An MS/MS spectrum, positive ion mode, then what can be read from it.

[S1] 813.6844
strong (>30%): 184.0515
medium (5-30%): 651.7129 [C43H91N2O+ loss of C4H3O5P] 753.7025 783.4884 784.4197 795.8246
weak (<5%): 618.6942 [C43H88N+ loss of C4H6NO6P] 689.6672 754.7148 795.1334
-> Likely the lipid SM 42:2;O2 (C47H93N2O6P, [M+H]+). A better scan would help confirm this. Retention time: 23.9 min.

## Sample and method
Species: Homo sapiens
Mass spectrometer: LTQ Velos ETD
Sample: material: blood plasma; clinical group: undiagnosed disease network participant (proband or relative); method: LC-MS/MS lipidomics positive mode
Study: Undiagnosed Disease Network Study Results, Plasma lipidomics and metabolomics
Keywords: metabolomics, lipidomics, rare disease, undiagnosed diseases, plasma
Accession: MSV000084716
